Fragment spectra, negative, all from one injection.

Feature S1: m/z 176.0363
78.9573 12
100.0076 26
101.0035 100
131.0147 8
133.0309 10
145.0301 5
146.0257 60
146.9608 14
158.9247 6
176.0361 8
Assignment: Losses from the precursor: CH2O to 146.0257, C2H5NO2 to 101.0035. No confident formula. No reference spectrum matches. Elutes at 21.2 min. Energy setting: 30.

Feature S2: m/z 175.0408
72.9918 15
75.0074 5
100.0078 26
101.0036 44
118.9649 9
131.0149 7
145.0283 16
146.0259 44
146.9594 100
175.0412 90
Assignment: Losses from the precursor: CH2O to 145.0283, C2H5NO2 to 100.0078. No confident formula. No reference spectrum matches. Elutes at 21.3 min. Energy setting: 30.

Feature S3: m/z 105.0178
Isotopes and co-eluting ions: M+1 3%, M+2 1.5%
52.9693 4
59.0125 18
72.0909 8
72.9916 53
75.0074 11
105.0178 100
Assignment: Losses from the precursor: CH2O to 75.0074, CH4O to 72.9916, CH2O2 to 59.0125. No confident formula. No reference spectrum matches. Elutes at 21.3 min. Energy setting: 30.

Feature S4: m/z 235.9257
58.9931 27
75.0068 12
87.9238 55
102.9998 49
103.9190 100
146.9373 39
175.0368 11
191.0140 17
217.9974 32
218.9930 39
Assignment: Reads as iron adduct ion (FeC4H4O8-). (p = 0.72). Elutes at 21.3 min. Energy setting: 30.

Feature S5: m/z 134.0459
72.9697 8
75.0074 8 C2H3O3- loss of C2H5NO
107.0350 15 C3H7O4- loss of HCN
134.0453 100 C4H8NO4- (precursor)
Assignment: Ion formula probably C4H8NO4-. This scan alone may not settle the call. (p = 0.89). Elutes at 21.3 min. Energy setting: 30.
Possible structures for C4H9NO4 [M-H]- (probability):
- 2-amino-2,3,4-trihydroxybutanal, NC(O)(C=O)C(O)CO 10%
- 2-[hydroxy(methyl)amino]-2-methoxyacetic acid, COC(C(=O)O)N(C)O 3%
- 2-aminooxy-3-methoxypropanoic acid, COCC(ON)C(=O)O 3%
- other 84%

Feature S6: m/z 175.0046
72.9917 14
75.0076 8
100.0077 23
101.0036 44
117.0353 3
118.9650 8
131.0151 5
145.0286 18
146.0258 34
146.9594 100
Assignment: Losses from the precursor: C2H2O3 to 101.0036. No confident formula. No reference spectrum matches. Elutes at 21.4 min. Energy setting: 30.

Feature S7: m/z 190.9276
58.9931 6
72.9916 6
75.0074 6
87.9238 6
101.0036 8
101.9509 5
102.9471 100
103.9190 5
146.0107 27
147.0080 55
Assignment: Likely inorganic or metal-containing ion. This scan alone may not settle the call. (p = 0.78). Elutes at 21.4 min. Energy setting: 30.

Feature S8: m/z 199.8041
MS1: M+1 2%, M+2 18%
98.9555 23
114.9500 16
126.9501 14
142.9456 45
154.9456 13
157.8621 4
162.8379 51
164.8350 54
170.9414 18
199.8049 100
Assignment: Likely inorganic or metal-containing ion. (p = 0.80). Elutes at 21.4 min. Energy setting: 30.

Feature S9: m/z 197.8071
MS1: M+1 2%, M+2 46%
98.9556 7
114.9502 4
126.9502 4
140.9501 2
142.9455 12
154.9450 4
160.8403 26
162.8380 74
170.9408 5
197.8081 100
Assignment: Likely inorganic or metal-containing ion. (p = 0.80). Elutes at 21.4 min. Energy setting: 30.

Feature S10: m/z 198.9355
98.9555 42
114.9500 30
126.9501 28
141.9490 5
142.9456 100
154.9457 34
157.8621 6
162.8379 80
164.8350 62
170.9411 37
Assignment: Likely inorganic or metal-containing ion. (p = 0.80). Elutes at 21.4 min. Energy setting: 30.

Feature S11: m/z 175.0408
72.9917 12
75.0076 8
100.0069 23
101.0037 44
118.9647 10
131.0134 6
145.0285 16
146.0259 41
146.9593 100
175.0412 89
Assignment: Losses from the precursor: CH2O to 145.0285, C2H5NO2 to 100.0069. No confident formula. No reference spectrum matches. Elutes at 21.4 min. Energy setting: 30.

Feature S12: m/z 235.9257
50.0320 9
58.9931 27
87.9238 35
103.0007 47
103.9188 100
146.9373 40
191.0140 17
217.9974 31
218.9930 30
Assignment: Reads as iron adduct ion (FeC4H4O8-). (p = 0.72). Elutes at 21.5 min. Energy setting: 30.

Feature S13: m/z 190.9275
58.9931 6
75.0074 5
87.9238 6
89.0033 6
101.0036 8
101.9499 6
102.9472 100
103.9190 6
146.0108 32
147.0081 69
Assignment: Likely inorganic or metal-containing ion. This scan alone may not settle the call. (p = 0.78). Elutes at 21.5 min. Energy setting: 30.

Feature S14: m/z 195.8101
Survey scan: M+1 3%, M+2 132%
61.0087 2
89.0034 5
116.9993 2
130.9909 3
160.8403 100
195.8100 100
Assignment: Likely inorganic or metal-containing ion. (p = 0.80). Elutes at 21.6 min. Energy setting: 30.

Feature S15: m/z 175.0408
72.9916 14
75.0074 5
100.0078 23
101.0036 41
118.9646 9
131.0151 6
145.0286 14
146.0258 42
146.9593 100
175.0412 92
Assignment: Losses from the precursor: CH2O to 145.0286, C2H5NO2 to 100.0078. No confident formula. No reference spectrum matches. Elutes at 21.6 min. Energy setting: 30.

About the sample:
Sample origin: Homo sapiens
Acquired on: Agilent 6545 QTOF
Genotype: control (empty vector)
Extract: 80% methanol
Strain: MDA-MB-231
Material: breast cancer cells
Sample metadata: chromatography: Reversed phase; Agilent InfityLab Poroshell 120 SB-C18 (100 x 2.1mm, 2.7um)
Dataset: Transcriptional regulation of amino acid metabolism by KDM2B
